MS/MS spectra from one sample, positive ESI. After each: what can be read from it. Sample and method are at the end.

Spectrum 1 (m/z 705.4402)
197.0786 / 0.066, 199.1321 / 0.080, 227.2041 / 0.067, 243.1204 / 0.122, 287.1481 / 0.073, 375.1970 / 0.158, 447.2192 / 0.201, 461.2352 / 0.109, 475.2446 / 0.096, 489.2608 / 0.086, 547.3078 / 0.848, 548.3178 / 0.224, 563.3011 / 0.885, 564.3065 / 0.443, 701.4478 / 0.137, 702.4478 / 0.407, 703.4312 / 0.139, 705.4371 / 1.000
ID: C34H66NaO13+; most likely C34H66O13 as [M+Na]+. No structure assigned. Confidence 0.77. Observed at 7.0 min.

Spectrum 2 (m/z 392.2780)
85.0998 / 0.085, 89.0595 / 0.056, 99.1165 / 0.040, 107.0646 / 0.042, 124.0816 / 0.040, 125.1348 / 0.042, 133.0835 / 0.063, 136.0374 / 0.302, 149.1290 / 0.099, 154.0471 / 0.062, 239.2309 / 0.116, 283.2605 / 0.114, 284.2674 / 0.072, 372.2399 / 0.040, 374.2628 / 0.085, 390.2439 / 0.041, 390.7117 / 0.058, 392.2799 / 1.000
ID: Best ion formula, uncertain: C23H38NO4+. A better scan would help confirm this. Observed at 7.4 min.

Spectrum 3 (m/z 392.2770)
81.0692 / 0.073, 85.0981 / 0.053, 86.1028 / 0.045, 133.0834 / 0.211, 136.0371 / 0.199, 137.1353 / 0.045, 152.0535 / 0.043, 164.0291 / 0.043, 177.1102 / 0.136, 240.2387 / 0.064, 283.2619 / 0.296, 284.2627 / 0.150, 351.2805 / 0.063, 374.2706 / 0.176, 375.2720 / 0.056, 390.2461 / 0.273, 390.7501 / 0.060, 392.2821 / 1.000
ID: By mass alone: 81.0692 C6H9+. No confident formula. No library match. Observed at 7.4 min.

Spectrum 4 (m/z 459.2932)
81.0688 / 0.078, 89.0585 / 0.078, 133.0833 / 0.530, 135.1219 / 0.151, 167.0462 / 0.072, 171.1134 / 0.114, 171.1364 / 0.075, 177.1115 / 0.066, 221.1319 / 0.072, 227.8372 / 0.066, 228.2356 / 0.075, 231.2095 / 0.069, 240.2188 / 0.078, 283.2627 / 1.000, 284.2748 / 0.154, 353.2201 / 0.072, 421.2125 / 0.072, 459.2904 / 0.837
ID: Neutral losses: C6H8O6 to 283.2627. By mass alone: 89.0585 C4H9O2+. No confident formula. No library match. Observed at 7.4 min.

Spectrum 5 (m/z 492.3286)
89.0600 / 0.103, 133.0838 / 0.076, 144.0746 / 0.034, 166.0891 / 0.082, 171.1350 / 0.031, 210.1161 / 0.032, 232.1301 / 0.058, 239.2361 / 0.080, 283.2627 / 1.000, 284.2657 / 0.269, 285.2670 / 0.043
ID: Best ion formula, uncertain: C28H46NO6+. A better scan would help confirm this. Confidence 0.71. Observed at 7.3 min.

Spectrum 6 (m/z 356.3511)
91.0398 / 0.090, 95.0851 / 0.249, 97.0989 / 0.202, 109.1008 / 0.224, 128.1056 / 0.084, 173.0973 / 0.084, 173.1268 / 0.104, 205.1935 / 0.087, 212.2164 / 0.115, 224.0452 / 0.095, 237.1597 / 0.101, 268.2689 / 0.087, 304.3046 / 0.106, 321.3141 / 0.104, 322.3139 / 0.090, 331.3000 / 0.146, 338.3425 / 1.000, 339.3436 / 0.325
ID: Neutral losses: H2O + NH3 to 321.3141. C22H46NO2+; most likely C22H45NO2 as [M+H]+. No structure assigned. Confidence 0.80. Observed at 7.1 min.

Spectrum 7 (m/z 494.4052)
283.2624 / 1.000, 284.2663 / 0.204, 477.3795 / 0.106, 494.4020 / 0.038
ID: Neutral losses: NH3 to 477.3795. Ion formula C26H56NO7+; adduct and structure open. Much of the strong signal is not assigned to this ion. Observed at 7.6 min.

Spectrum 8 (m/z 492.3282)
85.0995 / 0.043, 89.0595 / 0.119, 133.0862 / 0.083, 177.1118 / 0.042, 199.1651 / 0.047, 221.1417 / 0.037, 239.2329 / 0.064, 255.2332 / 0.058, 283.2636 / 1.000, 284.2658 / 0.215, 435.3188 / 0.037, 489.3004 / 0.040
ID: Best ion formula, uncertain: C28H46NO6+. A better scan would help confirm this. Confidence 0.72. Observed at 7.3 min.

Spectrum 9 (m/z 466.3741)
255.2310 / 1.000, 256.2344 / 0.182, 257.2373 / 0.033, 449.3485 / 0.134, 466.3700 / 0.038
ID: Neutral losses: NH3 to 449.3485. Tentatively CCCCCCCCCCCCCC(=O)OCCOCCOCCOCCOCCO or a related isomer (C24H48O7, [M+NH4]+). Likely class: Fatty Acyls. Confidence 0.67. Observed at 7.0 min.
Chance of each structure for C24H48O7 [M+NH4]+: CCCCCCCCCCCCCC(=O)OCCOCCOCCOCCOCCO (0.67); not listed (0.33)

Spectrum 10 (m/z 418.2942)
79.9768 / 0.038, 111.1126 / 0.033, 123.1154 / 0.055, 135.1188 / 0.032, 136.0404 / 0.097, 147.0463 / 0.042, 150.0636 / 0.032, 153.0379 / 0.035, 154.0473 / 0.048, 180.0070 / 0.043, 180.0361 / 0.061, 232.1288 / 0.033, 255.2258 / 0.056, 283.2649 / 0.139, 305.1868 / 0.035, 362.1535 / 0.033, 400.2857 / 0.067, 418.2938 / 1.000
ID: Ion formula C25H40NO4+; adduct and structure open. A better scan would help confirm this. Observed at 7.5 min.

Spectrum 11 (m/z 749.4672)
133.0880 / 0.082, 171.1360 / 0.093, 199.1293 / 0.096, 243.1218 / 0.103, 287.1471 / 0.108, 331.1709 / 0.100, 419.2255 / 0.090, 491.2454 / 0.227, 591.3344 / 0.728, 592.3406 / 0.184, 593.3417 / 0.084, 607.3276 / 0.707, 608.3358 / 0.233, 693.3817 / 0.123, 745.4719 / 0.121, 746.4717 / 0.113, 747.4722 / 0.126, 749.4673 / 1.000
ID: Best ion formula, uncertain: C36H70NaO14+. Confidence 0.58. Observed at 7.0 min.

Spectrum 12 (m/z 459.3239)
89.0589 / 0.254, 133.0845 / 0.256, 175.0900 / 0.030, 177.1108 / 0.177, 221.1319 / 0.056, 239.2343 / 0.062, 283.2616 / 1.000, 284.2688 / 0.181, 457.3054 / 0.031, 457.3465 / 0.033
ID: Best ion formula, uncertain: C27H43N2O4+. A better scan would help confirm this. Confidence 0.66. Observed at 7.4 min.

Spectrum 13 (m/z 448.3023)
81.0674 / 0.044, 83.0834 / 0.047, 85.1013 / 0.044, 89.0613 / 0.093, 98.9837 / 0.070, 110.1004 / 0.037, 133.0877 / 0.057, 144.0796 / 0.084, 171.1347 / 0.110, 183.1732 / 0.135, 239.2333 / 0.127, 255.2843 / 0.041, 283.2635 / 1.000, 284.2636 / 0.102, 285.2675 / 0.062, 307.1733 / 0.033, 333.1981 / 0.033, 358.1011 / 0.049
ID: Best ion formula, uncertain: C26H42NO5+. A better scan would help confirm this. Confidence 0.84. Observed at 7.4 min.

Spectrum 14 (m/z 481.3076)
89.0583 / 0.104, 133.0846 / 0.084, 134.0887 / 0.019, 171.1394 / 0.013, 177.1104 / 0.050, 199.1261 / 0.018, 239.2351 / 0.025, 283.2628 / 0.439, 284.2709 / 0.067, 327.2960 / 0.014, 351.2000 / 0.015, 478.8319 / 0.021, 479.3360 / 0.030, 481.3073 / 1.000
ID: Best ion formula, uncertain: C29H46KO3+. Another ion of the same compound would help confirm this. Confidence 0.58. Observed at 7.4 min.

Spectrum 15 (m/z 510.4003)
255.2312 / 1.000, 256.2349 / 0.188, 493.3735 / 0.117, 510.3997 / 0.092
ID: Neutral losses: NH3 to 493.3735. Tentatively CCCCCCCCCCCCCC(=O)OCCOCCOCCOCCOCCOCCO or a related isomer (C26H52O8, [M+NH4]+). Likely class: Fatty Acyls. Confidence 0.60. Observed at 6.9 min.
Chance of each structure for C26H52O8 [M+NH4]+: CCCCCCCCCCCCCC(=O)OCCOCCOCCOCCOCCOCCO (0.60); not listed (0.40)

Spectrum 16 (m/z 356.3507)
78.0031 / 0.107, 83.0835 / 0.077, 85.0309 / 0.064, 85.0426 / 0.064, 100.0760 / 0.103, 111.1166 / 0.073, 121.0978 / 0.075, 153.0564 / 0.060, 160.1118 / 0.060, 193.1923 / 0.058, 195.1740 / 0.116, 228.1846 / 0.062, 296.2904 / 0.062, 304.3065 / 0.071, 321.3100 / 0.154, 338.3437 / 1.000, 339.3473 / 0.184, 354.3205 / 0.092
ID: Main product ions: 195.1740 C13H23O+, 111.1166 C8H15+, 100.0760 C5H10NO+. C22H46NO2+; most likely C22H45NO2 as [M+H]+. No structure assigned. Observed at 7.1 min.

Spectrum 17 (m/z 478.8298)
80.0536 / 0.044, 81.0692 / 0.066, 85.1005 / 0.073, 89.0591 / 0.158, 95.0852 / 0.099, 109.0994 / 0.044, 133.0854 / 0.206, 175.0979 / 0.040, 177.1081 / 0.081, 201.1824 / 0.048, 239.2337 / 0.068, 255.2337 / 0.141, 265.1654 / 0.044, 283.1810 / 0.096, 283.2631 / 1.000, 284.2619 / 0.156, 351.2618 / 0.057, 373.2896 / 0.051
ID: By mass alone: 95.0852 C7H11+, 89.0591 C4H9O2+, 85.1005 C6H13+, 81.0692 C6H9+. Commonly read as 89.0591 (polyethylene glycol unit), though other structures fit. No confident formula. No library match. Observed at 7.4 min.

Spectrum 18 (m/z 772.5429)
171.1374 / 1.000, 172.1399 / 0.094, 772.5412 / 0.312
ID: [M+NH4]+ of C38H74O14, probably CCCCCCCC(=O)OCCOCCOCCOCCOCCOCCOCCOCCOCCOCCOCCOC(=O)CCCCCCC. Likely class: Glycerolipids. Confidence 0.71. Observed at 7.0 min.
Chance of each structure for C38H74O14 [M+NH4]+: CCCCCCCC(=O)OCCOCCOCCOCCOCCOCCOCCOCCOCCOCCOCCOC(=O)CCCCCCC (0.71); CCCCCCCC(=O)OCCOCCOCCOCCOCCOCCOCCOCCOCCOCCOCCOC(=O)C(CC)CCCC (0.06); CCCCC(CC)C(=O)OCCOCCOCCOCCOCCOCCOCCOCCOCCOCCOCCOC(=O)C(CC)CCCC (0.04); not listed (0.19)

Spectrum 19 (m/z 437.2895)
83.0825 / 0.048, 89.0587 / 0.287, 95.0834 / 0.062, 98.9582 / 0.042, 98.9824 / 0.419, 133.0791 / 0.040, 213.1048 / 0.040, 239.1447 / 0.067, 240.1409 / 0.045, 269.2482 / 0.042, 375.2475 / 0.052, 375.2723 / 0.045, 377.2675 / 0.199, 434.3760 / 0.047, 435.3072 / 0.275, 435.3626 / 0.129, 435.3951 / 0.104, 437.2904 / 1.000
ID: Neutral losses: C2H4O2 to 377.2675. By mass alone: 89.0587 C4H9O2+. Commonly read as 89.0587 (polyethylene glycol unit), though other structures fit. No confident formula. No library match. Observed at 7.3 min.

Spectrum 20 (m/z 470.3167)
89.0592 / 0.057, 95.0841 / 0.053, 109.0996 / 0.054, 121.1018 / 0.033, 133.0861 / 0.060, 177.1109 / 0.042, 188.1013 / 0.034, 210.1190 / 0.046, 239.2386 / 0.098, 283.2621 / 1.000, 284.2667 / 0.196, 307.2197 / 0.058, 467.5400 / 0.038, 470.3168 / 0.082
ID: By mass alone: 133.0861 C6H13O3+, 89.0592 C4H9O2+. No confident formula. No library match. Observed at 7.4 min.

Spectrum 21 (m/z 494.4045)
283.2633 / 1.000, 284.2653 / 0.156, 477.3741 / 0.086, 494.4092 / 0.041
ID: Ion formula C26H56NO7+; adduct and structure open. Much of the strong signal is not assigned to this ion. Observed at 7.5 min.

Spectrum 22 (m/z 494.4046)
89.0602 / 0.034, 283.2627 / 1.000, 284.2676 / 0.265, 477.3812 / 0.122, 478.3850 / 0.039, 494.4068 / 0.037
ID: Ion formula C26H56NO7+; adduct and structure open. Much of the strong signal is not assigned to this ion. Observed at 7.6 min.

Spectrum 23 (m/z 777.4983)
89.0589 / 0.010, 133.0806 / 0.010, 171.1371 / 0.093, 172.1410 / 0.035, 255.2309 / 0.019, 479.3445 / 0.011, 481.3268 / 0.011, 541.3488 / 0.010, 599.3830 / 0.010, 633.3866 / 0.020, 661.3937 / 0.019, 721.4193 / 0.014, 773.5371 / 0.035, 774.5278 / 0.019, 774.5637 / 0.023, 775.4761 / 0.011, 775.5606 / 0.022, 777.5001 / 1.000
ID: Best ion formula, uncertain: C38H74NaO14+. A better scan would help confirm this. Observed at 7.0 min.

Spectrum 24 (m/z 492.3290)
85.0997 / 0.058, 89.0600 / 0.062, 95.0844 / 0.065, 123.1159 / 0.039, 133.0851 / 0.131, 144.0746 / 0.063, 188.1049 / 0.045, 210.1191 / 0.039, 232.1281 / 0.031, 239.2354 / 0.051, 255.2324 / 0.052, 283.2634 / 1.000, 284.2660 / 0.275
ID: Best ion formula, uncertain: C28H46NO6+. A better scan would help confirm this. Confidence 0.73. Observed at 7.3 min.

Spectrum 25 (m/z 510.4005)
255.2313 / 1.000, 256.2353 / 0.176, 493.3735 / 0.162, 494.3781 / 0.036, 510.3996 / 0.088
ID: Neutral losses: NH3 to 493.3735. Tentatively CCCCCCCCCCCCCC(=O)OCCOCCOCCOCCOCCOCCO or a related isomer (C26H52O8, [M+NH4]+). Likely class: Fatty Acyls. Confidence 0.60. Observed at 6.9 min.
Chance of each structure for C26H52O8 [M+NH4]+: CCCCCCCCCCCCCC(=O)OCCOCCOCCOCCOCCOCCO (0.60); not listed (0.40)

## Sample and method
Sample origin: Homo sapiens
Mass spectrometer: maXis
Study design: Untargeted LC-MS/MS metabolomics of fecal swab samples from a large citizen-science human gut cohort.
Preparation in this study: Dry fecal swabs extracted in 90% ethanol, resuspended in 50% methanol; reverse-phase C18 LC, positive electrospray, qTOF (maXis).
Sample metadata: extract: 90% ethanol, resuspended in 50% methanol; material: feces; clinical group: unhealthy (not otherwise specified)
Dataset: AmericanGut3K dataset
MassIVE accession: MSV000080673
